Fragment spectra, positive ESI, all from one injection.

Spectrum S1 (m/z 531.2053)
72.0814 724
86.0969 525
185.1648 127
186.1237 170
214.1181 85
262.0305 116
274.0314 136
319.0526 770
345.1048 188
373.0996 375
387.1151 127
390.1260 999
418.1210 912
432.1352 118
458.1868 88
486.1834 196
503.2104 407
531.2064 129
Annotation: Losses from the precursor: CO to 503.2104, CH3NO to 486.1834. Fragments with one fitting formula: 86.0969 C5H12N+. Often a marker: 86.0969 (leucine or isoleucine immonium); isomers are possible. RT = 5.7 min

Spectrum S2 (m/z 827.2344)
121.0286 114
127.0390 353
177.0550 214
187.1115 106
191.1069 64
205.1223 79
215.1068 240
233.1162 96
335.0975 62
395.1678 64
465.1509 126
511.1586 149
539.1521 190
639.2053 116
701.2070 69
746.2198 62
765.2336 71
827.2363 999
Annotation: Best ion formula, uncertain: C38H44NaO19+. This ion alone may not settle the call. RT = 5.2 min

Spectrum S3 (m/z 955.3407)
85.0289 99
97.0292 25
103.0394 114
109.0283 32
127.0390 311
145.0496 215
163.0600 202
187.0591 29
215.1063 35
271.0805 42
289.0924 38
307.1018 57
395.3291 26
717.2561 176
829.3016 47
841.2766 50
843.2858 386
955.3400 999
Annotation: Best ion formula, uncertain: C48H52KN8O11+. This ion alone may not settle the call. RT = 5.6 min

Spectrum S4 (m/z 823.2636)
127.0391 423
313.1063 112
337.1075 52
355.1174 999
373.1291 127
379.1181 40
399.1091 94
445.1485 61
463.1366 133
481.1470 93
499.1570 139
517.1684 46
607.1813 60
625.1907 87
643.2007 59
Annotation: Losses from the precursor: C12H20O10 to 499.1570. RT = 5.4 min

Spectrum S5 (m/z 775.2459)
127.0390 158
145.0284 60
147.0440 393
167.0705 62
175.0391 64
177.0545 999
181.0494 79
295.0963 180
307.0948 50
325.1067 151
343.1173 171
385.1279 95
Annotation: Fragments with one fitting formula: 167.0705 C9H11O3+. RT = 5.1 min

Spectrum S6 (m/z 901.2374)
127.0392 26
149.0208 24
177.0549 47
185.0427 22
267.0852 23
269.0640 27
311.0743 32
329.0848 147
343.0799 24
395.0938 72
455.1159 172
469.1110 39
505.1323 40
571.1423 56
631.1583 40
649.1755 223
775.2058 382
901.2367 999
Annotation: Assigned ions: 571.1423 C26H28NaO13+, 505.1323 C22H26NaO12+, 455.1159 C18H24NaO12+, 395.0938 C16H20NaO10+, 329.0848 C12H18NaO9+, 177.0549 C10H9O3+. Best ion formula, uncertain: C40H46NaO22+. RT = 5.3 min

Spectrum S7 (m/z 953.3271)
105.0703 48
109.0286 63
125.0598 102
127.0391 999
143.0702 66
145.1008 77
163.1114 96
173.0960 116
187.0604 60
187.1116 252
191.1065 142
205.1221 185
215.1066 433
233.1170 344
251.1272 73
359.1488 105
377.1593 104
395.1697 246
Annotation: Fragments with one fitting formula: 163.1114 C11H15O+, 145.1008 C11H13+, 143.0702 C7H11O3+, 125.0598 C7H9O2+, 109.0286 C6H5O2+. RT = 5.6 min

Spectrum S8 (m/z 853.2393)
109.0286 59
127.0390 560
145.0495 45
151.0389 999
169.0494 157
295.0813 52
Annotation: Best ion formula, uncertain: C38H45O22+. RT = 5.1 min

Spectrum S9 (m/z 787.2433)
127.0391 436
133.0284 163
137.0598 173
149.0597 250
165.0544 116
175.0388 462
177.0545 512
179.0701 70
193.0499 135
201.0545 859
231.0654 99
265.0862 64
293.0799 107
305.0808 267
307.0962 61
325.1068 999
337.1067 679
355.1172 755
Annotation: Best ion formula, uncertain: C38H43O18+. This ion alone may not settle the call. RT = 5.1 min

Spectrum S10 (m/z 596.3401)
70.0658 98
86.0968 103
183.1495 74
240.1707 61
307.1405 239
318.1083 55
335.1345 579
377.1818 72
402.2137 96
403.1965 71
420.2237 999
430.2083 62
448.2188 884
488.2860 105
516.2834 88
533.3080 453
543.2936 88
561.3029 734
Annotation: Losses from the precursor: H2O + NH3 to 561.3029. Best ion formula, uncertain: C27H46N7O8+. RT = 5.4 min

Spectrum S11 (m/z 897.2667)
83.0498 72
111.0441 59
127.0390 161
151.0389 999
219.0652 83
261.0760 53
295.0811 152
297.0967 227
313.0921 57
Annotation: Fragments with one fitting formula: 111.0441 C6H7O2+. RT = 4.9 min

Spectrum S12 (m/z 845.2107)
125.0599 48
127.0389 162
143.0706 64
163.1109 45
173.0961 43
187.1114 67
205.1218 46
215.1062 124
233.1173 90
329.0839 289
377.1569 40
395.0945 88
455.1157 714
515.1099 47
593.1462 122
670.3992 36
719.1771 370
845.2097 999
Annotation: Fragments with one fitting formula: 143.0706 C7H11O3+, 125.0599 C7H9O2+. RT = 5.1 min

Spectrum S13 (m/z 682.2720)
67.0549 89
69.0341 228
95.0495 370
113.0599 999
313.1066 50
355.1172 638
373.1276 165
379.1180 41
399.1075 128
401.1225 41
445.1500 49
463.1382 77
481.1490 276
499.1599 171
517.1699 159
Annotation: Fragments with one fitting formula: 113.0599 C6H9O2+, 95.0495 C6H7O+. RT = 5.4 min

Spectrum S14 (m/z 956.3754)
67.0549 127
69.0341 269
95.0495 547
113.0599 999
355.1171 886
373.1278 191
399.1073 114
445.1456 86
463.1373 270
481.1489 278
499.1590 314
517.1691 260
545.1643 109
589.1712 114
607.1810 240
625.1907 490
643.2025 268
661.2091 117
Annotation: Fragments with one fitting formula: 113.0599 C6H9O2+, 95.0495 C6H7O+. RT = 5.5 min

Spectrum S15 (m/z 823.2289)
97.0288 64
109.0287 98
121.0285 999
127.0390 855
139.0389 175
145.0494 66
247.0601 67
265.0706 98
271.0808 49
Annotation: Fragments with one fitting formula: 145.0494 C6H9O4+, 139.0389 C7H7O3+, 109.0287 C6H5O2+, 97.0288 C5H5O2+. RT = 5.1 min

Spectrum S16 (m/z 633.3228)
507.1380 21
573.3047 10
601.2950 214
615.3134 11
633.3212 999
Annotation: Tentative formulas, best first: C29H49N2O13+ 0.35. RT = 5.4 min

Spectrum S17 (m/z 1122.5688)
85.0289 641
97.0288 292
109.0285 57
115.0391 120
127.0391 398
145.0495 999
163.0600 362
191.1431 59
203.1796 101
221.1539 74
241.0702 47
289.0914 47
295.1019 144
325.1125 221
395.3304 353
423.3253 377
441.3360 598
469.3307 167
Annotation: Tentatively CC1(C)CCC2(C(=O)OC3OC(COC4OC(CO)C(O)C(O)C4OC4OC(CO)C(O)C(O)C4O)C(O)C(O)C3O)CCC3(C)C(=CCC4C5(C)CCC(OC6OC(CO)C(O)C6O)C(C)(C(=O)O)C5CCC43C)C2C1 or a related isomer (C53H84O24, [M+NH4]+). Likely class: Prenol lipids. RT = 5.5 min

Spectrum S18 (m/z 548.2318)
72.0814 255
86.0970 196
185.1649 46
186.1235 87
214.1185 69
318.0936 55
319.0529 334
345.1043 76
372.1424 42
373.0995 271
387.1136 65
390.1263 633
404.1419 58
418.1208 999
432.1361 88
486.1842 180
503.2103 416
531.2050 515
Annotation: Losses from the precursor: NH3 to 531.2050, CH3NO to 503.2103. Fragments with one fitting formula: 86.0970 C5H12N+. Often a marker: 86.0970 (leucine or isoleucine immonium); isomers are possible. RT = 5.7 min

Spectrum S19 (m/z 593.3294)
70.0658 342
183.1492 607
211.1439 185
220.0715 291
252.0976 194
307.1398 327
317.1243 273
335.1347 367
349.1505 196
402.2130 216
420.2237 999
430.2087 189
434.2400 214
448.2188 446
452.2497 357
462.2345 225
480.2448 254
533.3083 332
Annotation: Losses from the precursor: C2H4O2 to 533.3083. C28H45N6O8+; most likely C28H44N6O8 as [M+H]+. No structure assigned. RT = 5.2 min

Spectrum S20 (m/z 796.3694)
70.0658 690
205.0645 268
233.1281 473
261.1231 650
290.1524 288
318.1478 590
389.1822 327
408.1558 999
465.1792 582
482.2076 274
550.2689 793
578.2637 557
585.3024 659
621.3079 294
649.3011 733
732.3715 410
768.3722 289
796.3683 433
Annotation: No annotation. RT = 5.4 min

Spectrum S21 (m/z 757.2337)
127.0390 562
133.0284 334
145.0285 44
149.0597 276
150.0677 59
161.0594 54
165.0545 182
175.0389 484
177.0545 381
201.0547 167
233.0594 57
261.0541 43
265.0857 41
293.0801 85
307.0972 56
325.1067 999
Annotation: Best ion formula, uncertain: C37H41O17+. This ion alone may not settle the call. RT = 5.3 min

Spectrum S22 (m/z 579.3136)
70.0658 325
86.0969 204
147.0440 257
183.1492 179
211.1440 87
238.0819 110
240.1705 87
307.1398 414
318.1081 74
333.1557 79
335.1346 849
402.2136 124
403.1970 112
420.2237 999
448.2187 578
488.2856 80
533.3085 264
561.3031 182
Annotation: Losses from the precursor: H2O to 561.3031, CH2O2 to 533.3085. Assigned ions: 420.2237 C20H30N5O5+, 335.1346 C15H19N4O5+. C27H43N6O8+; most likely C27H42N6O8 as [M+H]+. No structure assigned. RT = 5.4 min

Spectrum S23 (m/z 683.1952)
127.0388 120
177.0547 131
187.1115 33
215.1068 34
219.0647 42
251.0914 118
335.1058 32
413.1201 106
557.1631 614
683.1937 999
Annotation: Tentative formulas, best first: C32H36NaO15+ 0.42. RT = 4.9 min

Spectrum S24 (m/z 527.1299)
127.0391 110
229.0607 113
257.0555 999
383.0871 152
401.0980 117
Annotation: Tentative formulas, best first: C25H23N2O11+ 0.55. If C25H23N2O11+: main product ions: 401.0980 C19H17N2O8+, 383.0871 C19H15N2O7+, 257.0555 C13H9N2O4+. RT = 5.4 min

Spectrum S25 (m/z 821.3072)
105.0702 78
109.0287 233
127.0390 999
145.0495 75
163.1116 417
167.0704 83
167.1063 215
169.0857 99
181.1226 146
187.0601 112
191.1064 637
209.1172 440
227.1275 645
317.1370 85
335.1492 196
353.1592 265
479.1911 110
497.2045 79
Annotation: Fragments with one fitting formula: 167.0704 C9H11O3+, 163.1116 C11H15O+, 145.0495 C6H9O4+, 109.0287 C6H5O2+, 105.0702 C8H9+. RT = 5.6 min

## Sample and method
Source: Saponaria officinalis
Instrument: Orbitrap Fusion
Setting: botanical garden, adult live plants
Material: leaf
Title: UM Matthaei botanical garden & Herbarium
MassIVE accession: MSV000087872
